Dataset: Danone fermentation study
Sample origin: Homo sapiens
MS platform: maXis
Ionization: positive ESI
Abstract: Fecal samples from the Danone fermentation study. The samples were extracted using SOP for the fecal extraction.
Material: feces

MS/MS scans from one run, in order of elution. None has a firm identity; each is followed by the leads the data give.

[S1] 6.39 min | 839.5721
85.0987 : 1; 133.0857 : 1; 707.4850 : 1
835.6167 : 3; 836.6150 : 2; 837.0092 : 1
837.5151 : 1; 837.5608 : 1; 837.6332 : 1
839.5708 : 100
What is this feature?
Best ion formula, uncertain: C41H84NaO15+. This ion alone may not settle the call.

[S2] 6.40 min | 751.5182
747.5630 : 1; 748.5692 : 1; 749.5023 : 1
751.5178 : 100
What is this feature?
Best ion formula, uncertain: C37H76NaO13+. This ion alone may not settle the call.

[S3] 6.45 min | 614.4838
85.1018 : 3 "C6H13+"; 86.1042 : 2; 89.0594 : 22 "C4H9O2+"
99.1186 : 6; 111.1181 : 2; 113.1321 : 2 "C8H17+"
127.1513 : 2; 133.0860 : 19 "C6H13O3+"; 177.1086 : 3
183.2062 : 2; 221.1339 : 2; 222.1446 : 2
415.2549 : 4 "C18H39O10+"; 597.4541 : 22 "C31H65O10+ loss of NH3"; 598.4613 : 11
599.4599 : 2; 611.3574 : 3; 614.4835 : 100 "precursor"
Which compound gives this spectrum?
[M+NH4]+ of C31H64O10; a weak lead is CCCCCCCCCCCCCOCCOCCOCCOCCOCCOCCOCCOCCOCCO or something close to it. Class: Organooxygen compounds.
Chance of each structure for C31H64O10 [M+NH4]+: 37% CCCCCCCCCCCCCOCCOCCOCCOCCOCCOCCOCCOCCOCCO; 6% CC(C)CCCCCCCCCCOCCOCCOCCOCCOCCOCCOCCOCCOCCO; 4% CCCCCCCCCCC(C)COCCOCCOCCOCCOCCOCCOCCOCCOCCO; 53% something else

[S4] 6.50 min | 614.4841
85.1026 : 3; 89.0595 : 18 "C4H9O2+"; 111.1177 : 2
113.1312 : 2; 117.0911 : 2 "C6H13O2+"; 127.1474 : 2 "C9H19+"
131.0700 : 2 "C6H11O3+"; 133.0862 : 19 "C6H13O3+"; 177.1107 : 7
221.1342 : 3; 315.2853 : 2; 327.2003 : 2 "C14H31O8+"
415.2474 : 4; 597.4583 : 24 "C31H65O10+ loss of NH3"; 598.4579 : 8
599.4674 : 2; 611.3834 : 3; 614.4842 : 100 "precursor"
Which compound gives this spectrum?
[M+NH4]+ of C31H64O10; a weak lead is CCCCCCCCCCCCCOCCOCCOCCOCCOCCOCCOCCOCCOCCO or something close to it. Class: Organooxygen compounds.
Chance of each structure for C31H64O10 [M+NH4]+: 37% CCCCCCCCCCCCCOCCOCCOCCOCCOCCOCCOCCOCCOCCO; 6% CC(C)CCCCCCCCCCOCCOCCOCCOCCOCCOCCOCCOCCOCCO; 4% CCCCCCCCCCC(C)COCCOCCOCCOCCOCCOCCOCCOCCOCCO; 53% something else

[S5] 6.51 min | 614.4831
85.1023 : 4; 89.0596 : 14 "C4H9O2+"; 99.1167 : 2 "C7H15+"
113.1317 : 3 "C8H17+"; 117.0882 : 2; 127.1482 : 3 "C9H19+"
133.0860 : 19 "C6H13O3+"; 177.1099 : 10; 183.2111 : 3 "C13H27+"
221.1354 : 3; 265.1639 : 2 "C12H25O6+"; 309.1937 : 2
415.2521 : 3 "C18H39O10+"; 597.4536 : 25 "C31H65O10+ loss of NH3"; 598.4624 : 9
599.4667 : 2; 611.3728 : 3; 614.4840 : 100 "precursor"
What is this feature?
[M+NH4]+ of C31H64O10; a weak lead is CCCCCCCCCCCCCOCCOCCOCCOCCOCCOCCOCCOCCOCCO or something close to it. Class: Organooxygen compounds.
Chance of each structure for C31H64O10 [M+NH4]+: 37% CCCCCCCCCCCCCOCCOCCOCCOCCOCCOCCOCCOCCOCCO; 6% CC(C)CCCCCCCCCCOCCOCCOCCOCCOCCOCCOCCOCCOCCO; 4% CCCCCCCCCCC(C)COCCOCCOCCOCCOCCOCCOCCOCCOCCO; 53% something else

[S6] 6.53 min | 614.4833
85.1007 : 3 "C6H13+"; 89.0597 : 17 "C4H9O2+"; 97.1002 : 3 "C7H13+"
113.1340 : 2; 117.0909 : 2 "C6H13O2+"; 127.1514 : 3
133.0864 : 20 "C6H13O3+"; 177.1126 : 9 "C8H17O4+"; 183.2106 : 4 "C13H27+"
221.1377 : 3 "C10H21O5+"; 265.1634 : 2 "C12H25O6+"; 321.2344 : 2
415.2568 : 3; 597.4556 : 24 "C31H65O10+ loss of NH3"; 598.4650 : 9
599.4549 : 2; 611.3705 : 3; 614.4841 : 100 "precursor"
Annotation?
[M+NH4]+ of C31H64O10; a weak lead is CCCCCCCCCCCCCOCCOCCOCCOCCOCCOCCOCCOCCOCCO or something close to it. Class: Organooxygen compounds.
Chance of each structure for C31H64O10 [M+NH4]+: 37% CCCCCCCCCCCCCOCCOCCOCCOCCOCCOCCOCCOCCOCCO; 6% CC(C)CCCCCCCCCCOCCOCCOCCOCCOCCOCCOCCOCCOCCO; 4% CCCCCCCCCCC(C)COCCOCCOCCOCCOCCOCCOCCOCCOCCO; 53% something else

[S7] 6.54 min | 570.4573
85.1003 : 4 "C6H13+"; 89.0595 : 20 "C4H9O2+"; 99.1149 : 2
127.1497 : 2; 131.0677 : 2; 133.0864 : 19 "C6H13O3+"
177.1103 : 11; 183.2135 : 2; 184.2136 : 2
221.1365 : 4; 271.2585 : 3; 315.2951 : 2
371.2247 : 6; 553.4293 : 37 "C29H61O9+ loss of NH3"; 554.4315 : 15
555.4349 : 2; 568.3671 : 2; 570.4576 : 100 "precursor"
Best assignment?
Best ion formula, uncertain: C29H64NO9+. The call may need more than this one scan.
Chance of each structure for C29H60O9 [M+NH4]+: 20% CCCCCCCCCCCCCOCCOCCOCCOCCOCCOCCOCCOCCO; 3% CC(C)CCCCCCCCCCOCCOCCOCCOCCOCCOCCOCCOCCO; 77% something else

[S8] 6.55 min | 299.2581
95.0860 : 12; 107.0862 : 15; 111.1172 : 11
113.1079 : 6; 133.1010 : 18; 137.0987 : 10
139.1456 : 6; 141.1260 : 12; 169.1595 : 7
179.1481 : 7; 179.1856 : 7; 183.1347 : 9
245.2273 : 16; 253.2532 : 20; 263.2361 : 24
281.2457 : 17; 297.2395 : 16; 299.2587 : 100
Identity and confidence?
Ion formula C18H35O3+; adduct and structure open.
